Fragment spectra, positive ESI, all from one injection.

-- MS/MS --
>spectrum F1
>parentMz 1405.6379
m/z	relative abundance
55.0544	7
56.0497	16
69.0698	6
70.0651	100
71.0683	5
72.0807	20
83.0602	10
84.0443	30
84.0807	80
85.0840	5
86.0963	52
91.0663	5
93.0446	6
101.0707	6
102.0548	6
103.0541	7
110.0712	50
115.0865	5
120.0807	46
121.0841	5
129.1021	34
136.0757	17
Low-mass fragments fit 129.1021 C6H13N2O+, 120.0807 C8H10N+, 110.0712 C5H8N3+, 86.0963 C5H12N+, 84.0807 C5H10N+, 84.0443 C4H6NO+, 72.0807 C4H10N+, 70.0651 C4H8N+. Often a marker: 120.0807 (phenylalanine immonium), 110.0712 (histidine immonium), 86.0963 (leucine or isoleucine immonium); isomers are possible. It comes off at 294 s.

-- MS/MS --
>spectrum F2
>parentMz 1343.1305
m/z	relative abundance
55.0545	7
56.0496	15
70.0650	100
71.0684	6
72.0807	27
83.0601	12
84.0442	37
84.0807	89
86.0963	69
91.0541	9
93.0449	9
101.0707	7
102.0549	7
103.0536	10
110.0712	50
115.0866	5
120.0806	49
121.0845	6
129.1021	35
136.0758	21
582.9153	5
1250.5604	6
Low-mass fragments fit 129.1021 C6H13N2O+, 120.0806 C8H10N+, 110.0712 C5H8N3+, 86.0963 C5H12N+, 84.0807 C5H10N+, 84.0442 C4H6NO+, 72.0807 C4H10N+, 70.0650 C4H8N+. Often a marker: 120.0806 (phenylalanine immonium), 110.0712 (histidine immonium), 86.0963 (leucine or isoleucine immonium); isomers are possible. It comes off at 295 s.

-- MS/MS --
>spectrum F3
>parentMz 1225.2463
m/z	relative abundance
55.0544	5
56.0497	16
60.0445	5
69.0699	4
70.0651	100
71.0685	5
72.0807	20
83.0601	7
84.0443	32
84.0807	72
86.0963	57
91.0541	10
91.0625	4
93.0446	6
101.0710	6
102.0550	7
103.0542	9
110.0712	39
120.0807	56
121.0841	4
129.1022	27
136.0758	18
Low-mass fragments fit 129.1022 C6H13N2O+, 120.0807 C8H10N+, 110.0712 C5H8N3+, 86.0963 C5H12N+, 84.0807 C5H10N+, 84.0443 C4H6NO+, 72.0807 C4H10N+, 70.0651 C4H8N+. Often a marker: 120.0807 (phenylalanine immonium), 110.0712 (histidine immonium), 86.0963 (leucine or isoleucine immonium); isomers are possible. It comes off at 296 s.

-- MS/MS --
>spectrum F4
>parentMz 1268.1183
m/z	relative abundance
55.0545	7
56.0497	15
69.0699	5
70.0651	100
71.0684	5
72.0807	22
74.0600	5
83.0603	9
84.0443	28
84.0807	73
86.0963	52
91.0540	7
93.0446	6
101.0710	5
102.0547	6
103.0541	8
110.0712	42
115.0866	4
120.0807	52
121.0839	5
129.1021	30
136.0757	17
Low-mass fragments fit 129.1021 C6H13N2O+, 120.0807 C8H10N+, 110.0712 C5H8N3+, 86.0963 C5H12N+, 84.0807 C5H10N+, 84.0443 C4H6NO+, 72.0807 C4H10N+, 70.0651 C4H8N+. Often a marker: 120.0807 (phenylalanine immonium), 110.0712 (histidine immonium), 86.0963 (leucine or isoleucine immonium); isomers are possible. It comes off at 297 s.

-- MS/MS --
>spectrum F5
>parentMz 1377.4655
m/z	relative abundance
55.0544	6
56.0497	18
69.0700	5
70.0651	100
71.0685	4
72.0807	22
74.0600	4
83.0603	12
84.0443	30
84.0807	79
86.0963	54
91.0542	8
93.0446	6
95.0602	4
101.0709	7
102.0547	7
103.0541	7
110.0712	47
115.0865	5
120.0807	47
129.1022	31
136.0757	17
Low-mass fragments fit 129.1022 C6H13N2O+, 120.0807 C8H10N+, 110.0712 C5H8N3+, 86.0963 C5H12N+, 84.0807 C5H10N+, 84.0443 C4H6NO+, 72.0807 C4H10N+, 70.0651 C4H8N+. Often a marker: 120.0807 (phenylalanine immonium), 110.0712 (histidine immonium), 86.0963 (leucine or isoleucine immonium); isomers are possible. It comes off at 300 s.

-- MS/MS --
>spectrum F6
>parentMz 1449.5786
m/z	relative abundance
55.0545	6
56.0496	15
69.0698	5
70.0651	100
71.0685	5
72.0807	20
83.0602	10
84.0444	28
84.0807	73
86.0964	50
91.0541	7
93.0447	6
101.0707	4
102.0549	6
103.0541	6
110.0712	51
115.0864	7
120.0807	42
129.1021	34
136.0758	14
Low-mass fragments fit 129.1021 C6H13N2O+, 120.0807 C8H10N+, 110.0712 C5H8N3+, 86.0964 C5H12N+, 84.0807 C5H10N+, 84.0444 C4H6NO+, 72.0807 C4H10N+, 70.0651 C4H8N+. Often a marker: 120.0807 (phenylalanine immonium), 110.0712 (histidine immonium), 86.0964 (leucine or isoleucine immonium); isomers are possible. It comes off at 300 s.

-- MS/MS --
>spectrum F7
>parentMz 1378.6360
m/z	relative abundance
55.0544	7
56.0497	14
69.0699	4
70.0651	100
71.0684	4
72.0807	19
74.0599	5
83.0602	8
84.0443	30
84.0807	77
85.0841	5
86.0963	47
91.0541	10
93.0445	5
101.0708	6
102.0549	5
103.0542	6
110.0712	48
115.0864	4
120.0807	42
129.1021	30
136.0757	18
Low-mass fragments fit 129.1021 C6H13N2O+, 120.0807 C8H10N+, 110.0712 C5H8N3+, 86.0963 C5H12N+, 84.0807 C5H10N+, 84.0443 C4H6NO+, 72.0807 C4H10N+, 70.0651 C4H8N+. Often a marker: 120.0807 (phenylalanine immonium), 110.0712 (histidine immonium), 86.0963 (leucine or isoleucine immonium); isomers are possible. It comes off at 301 s.

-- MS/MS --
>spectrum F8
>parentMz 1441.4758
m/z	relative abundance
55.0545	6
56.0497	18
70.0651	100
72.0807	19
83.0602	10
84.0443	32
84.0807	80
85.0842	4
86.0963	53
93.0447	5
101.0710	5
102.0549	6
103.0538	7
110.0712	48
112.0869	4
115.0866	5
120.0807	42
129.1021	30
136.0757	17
Low-mass fragments fit 129.1021 C6H13N2O+, 120.0807 C8H10N+, 110.0712 C5H8N3+, 86.0963 C5H12N+, 84.0807 C5H10N+, 84.0443 C4H6NO+, 72.0807 C4H10N+, 70.0651 C4H8N+. Often a marker: 120.0807 (phenylalanine immonium), 110.0712 (histidine immonium), 86.0963 (leucine or isoleucine immonium); isomers are possible. It comes off at 302 s.

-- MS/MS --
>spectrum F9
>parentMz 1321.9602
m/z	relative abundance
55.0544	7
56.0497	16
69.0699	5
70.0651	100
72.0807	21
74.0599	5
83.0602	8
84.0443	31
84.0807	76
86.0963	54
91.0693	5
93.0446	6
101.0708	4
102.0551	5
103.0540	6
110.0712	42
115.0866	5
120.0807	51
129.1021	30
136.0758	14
Low-mass fragments fit 129.1021 C6H13N2O+, 120.0807 C8H10N+, 110.0712 C5H8N3+, 86.0963 C5H12N+, 84.0807 C5H10N+, 84.0443 C4H6NO+, 72.0807 C4H10N+, 70.0651 C4H8N+. Often a marker: 120.0807 (phenylalanine immonium), 110.0712 (histidine immonium), 86.0963 (leucine or isoleucine immonium); isomers are possible. It comes off at 302 s.

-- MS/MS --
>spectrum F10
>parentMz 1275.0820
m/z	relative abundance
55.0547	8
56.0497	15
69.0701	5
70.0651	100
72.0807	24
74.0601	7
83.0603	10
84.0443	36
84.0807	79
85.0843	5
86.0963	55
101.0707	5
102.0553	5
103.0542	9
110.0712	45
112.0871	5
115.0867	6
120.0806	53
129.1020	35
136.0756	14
Low-mass fragments fit 129.1020 C6H13N2O+, 120.0806 C8H10N+, 110.0712 C5H8N3+, 86.0963 C5H12N+, 84.0807 C5H10N+, 84.0443 C4H6NO+, 72.0807 C4H10N+, 70.0651 C4H8N+. Often a marker: 120.0806 (phenylalanine immonium), 110.0712 (histidine immonium), 86.0963 (leucine or isoleucine immonium); isomers are possible. It comes off at 303 s.

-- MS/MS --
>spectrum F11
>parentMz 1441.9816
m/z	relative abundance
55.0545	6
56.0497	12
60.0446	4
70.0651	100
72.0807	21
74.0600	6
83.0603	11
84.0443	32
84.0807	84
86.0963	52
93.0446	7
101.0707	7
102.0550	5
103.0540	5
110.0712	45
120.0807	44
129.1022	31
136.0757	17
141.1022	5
Low-mass fragments fit 129.1022 C6H13N2O+, 120.0807 C8H10N+, 110.0712 C5H8N3+, 86.0963 C5H12N+, 84.0807 C5H10N+, 84.0443 C4H6NO+, 72.0807 C4H10N+, 70.0651 C4H8N+. Often a marker: 120.0807 (phenylalanine immonium), 110.0712 (histidine immonium), 86.0963 (leucine or isoleucine immonium); isomers are possible. It comes off at 303 s.

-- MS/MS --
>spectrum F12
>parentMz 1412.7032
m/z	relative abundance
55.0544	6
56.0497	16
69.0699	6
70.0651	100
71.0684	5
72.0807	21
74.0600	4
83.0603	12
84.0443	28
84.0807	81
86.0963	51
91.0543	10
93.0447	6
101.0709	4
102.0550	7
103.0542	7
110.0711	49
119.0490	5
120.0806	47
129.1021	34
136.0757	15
Low-mass fragments fit 129.1021 C6H13N2O+, 120.0806 C8H10N+, 110.0711 C5H8N3+, 86.0963 C5H12N+, 84.0807 C5H10N+, 84.0443 C4H6NO+, 72.0807 C4H10N+, 70.0651 C4H8N+. Often a marker: 120.0806 (phenylalanine immonium), 110.0711 (histidine immonium), 86.0963 (leucine or isoleucine immonium); isomers are possible. It comes off at 305 s.

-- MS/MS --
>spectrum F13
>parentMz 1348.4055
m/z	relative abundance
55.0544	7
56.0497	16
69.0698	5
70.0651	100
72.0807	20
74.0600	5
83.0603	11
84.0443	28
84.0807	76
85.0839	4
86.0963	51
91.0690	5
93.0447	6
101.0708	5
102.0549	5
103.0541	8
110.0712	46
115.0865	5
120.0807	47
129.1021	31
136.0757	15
Low-mass fragments fit 129.1021 C6H13N2O+, 120.0807 C8H10N+, 110.0712 C5H8N3+, 86.0963 C5H12N+, 84.0807 C5H10N+, 84.0443 C4H6NO+, 72.0807 C4H10N+, 70.0651 C4H8N+. Often a marker: 120.0807 (phenylalanine immonium), 110.0712 (histidine immonium), 86.0963 (leucine or isoleucine immonium); isomers are possible. It comes off at 309 s.

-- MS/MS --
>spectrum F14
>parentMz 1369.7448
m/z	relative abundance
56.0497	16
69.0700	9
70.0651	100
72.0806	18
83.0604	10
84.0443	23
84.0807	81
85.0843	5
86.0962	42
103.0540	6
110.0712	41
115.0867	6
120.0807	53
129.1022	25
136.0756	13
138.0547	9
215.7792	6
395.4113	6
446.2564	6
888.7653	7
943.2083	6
Low-mass fragments fit 129.1022 C6H13N2O+, 120.0807 C8H10N+, 110.0712 C5H8N3+, 86.0962 C5H12N+, 84.0807 C5H10N+, 84.0443 C4H6NO+, 72.0806 C4H10N+, 70.0651 C4H8N+. Often a marker: 120.0807 (phenylalanine immonium), 110.0712 (histidine immonium), 86.0962 (leucine or isoleucine immonium); isomers are possible. It comes off at 309 s.

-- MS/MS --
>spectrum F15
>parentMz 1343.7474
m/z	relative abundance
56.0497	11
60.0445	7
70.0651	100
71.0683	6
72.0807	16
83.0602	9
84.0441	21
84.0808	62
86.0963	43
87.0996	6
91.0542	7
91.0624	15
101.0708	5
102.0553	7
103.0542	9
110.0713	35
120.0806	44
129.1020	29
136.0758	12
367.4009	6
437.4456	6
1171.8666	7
Low-mass fragments fit 129.1020 C6H13N2O+, 120.0806 C8H10N+, 110.0713 C5H8N3+, 86.0963 C5H12N+, 84.0808 C5H10N+, 84.0441 C4H6NO+, 72.0807 C4H10N+, 70.0651 C4H8N+. Often a marker: 120.0806 (phenylalanine immonium), 110.0713 (histidine immonium), 86.0963 (leucine or isoleucine immonium); isomers are possible. It comes off at 311 s.

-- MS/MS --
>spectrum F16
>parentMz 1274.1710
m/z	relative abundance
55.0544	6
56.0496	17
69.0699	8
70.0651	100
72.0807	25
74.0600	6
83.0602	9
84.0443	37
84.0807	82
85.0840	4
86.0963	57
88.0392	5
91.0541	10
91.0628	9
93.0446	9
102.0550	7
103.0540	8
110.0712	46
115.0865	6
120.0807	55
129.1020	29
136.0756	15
Low-mass fragments fit 129.1020 C6H13N2O+, 120.0807 C8H10N+, 110.0712 C5H8N3+, 86.0963 C5H12N+, 84.0807 C5H10N+, 84.0443 C4H6NO+, 72.0807 C4H10N+, 70.0651 C4H8N+. Often a marker: 120.0807 (phenylalanine immonium), 110.0712 (histidine immonium), 86.0963 (leucine or isoleucine immonium); isomers are possible. It comes off at 312 s.

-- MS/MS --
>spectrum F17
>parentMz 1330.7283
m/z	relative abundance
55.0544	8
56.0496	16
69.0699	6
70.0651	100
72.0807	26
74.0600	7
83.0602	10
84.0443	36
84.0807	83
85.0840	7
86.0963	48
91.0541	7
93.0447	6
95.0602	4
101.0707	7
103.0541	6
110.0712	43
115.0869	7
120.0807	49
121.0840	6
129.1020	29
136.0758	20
Low-mass fragments fit 129.1020 C6H13N2O+, 120.0807 C8H10N+, 110.0712 C5H8N3+, 86.0963 C5H12N+, 84.0807 C5H10N+, 84.0443 C4H6NO+, 72.0807 C4H10N+, 70.0651 C4H8N+. Often a marker: 120.0807 (phenylalanine immonium), 110.0712 (histidine immonium), 86.0963 (leucine or isoleucine immonium); isomers are possible. It comes off at 314 s.

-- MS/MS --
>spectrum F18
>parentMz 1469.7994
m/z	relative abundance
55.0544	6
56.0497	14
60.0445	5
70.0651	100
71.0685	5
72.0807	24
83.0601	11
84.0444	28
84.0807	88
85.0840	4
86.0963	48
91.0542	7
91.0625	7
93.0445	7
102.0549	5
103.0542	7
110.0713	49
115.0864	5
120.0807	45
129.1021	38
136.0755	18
Low-mass fragments fit 129.1021 C6H13N2O+, 120.0807 C8H10N+, 110.0713 C5H8N3+, 86.0963 C5H12N+, 84.0807 C5H10N+, 84.0444 C4H6NO+, 72.0807 C4H10N+, 70.0651 C4H8N+. Often a marker: 120.0807 (phenylalanine immonium), 110.0713 (histidine immonium), 86.0963 (leucine or isoleucine immonium); isomers are possible. It comes off at 314 s.

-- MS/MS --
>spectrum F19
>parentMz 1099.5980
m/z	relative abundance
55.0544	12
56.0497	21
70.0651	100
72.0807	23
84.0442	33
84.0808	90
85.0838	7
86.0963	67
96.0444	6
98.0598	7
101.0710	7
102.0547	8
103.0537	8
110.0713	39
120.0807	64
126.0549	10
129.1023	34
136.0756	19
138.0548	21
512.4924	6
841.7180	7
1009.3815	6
Low-mass fragments fit 129.1023 C6H13N2O+, 120.0807 C8H10N+, 110.0713 C5H8N3+, 86.0963 C5H12N+, 84.0808 C5H10N+, 84.0442 C4H6NO+, 72.0807 C4H10N+, 70.0651 C4H8N+. Often a marker: 120.0807 (phenylalanine immonium), 110.0713 (histidine immonium), 86.0963 (leucine or isoleucine immonium); isomers are possible. It comes off at 314 s.

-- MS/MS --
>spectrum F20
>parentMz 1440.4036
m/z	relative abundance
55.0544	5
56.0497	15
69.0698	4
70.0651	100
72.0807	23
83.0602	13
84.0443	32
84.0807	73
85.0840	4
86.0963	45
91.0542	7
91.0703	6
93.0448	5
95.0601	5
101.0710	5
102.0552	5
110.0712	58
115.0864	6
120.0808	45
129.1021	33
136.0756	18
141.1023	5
Low-mass fragments fit 129.1021 C6H13N2O+, 120.0808 C8H10N+, 110.0712 C5H8N3+, 86.0963 C5H12N+, 84.0807 C5H10N+, 84.0443 C4H6NO+, 72.0807 C4H10N+, 70.0651 C4H8N+. Often a marker: 120.0808 (phenylalanine immonium), 110.0712 (histidine immonium), 86.0963 (leucine or isoleucine immonium); isomers are possible. It comes off at 315 s.

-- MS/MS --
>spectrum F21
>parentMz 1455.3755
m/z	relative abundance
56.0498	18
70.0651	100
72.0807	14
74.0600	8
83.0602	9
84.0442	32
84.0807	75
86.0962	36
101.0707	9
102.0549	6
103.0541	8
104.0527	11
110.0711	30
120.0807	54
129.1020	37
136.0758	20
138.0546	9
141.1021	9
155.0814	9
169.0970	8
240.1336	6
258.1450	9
Low-mass fragments fit 136.0758 C8H10NO+, 129.1020 C6H13N2O+, 120.0807 C8H10N+, 110.0711 C5H8N3+, 86.0962 C5H12N+, 84.0807 C5H10N+, 84.0442 C4H6NO+, 70.0651 C4H8N+. Often a marker: 136.0758 (tyrosine immonium), 120.0807 (phenylalanine immonium), 110.0711 (histidine immonium); isomers are possible. It comes off at 316 s.

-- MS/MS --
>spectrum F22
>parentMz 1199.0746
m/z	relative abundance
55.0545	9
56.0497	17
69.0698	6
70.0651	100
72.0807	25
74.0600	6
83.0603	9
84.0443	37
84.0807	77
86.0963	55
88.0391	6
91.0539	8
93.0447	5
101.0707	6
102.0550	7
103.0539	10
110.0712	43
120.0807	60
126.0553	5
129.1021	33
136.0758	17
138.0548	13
Low-mass fragments fit 129.1021 C6H13N2O+, 120.0807 C8H10N+, 110.0712 C5H8N3+, 86.0963 C5H12N+, 84.0807 C5H10N+, 84.0443 C4H6NO+, 72.0807 C4H10N+, 70.0651 C4H8N+. Often a marker: 120.0807 (phenylalanine immonium), 110.0712 (histidine immonium), 86.0963 (leucine or isoleucine immonium); isomers are possible. It comes off at 319 s.

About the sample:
Organism or sample type: Mus musculus
Acquired on: Q Exactive
Material: blood serum
Extract: 70% methanol
Title: BAAT knockout mouse metabolome
Keywords: Mouse, bile acid, BAAT
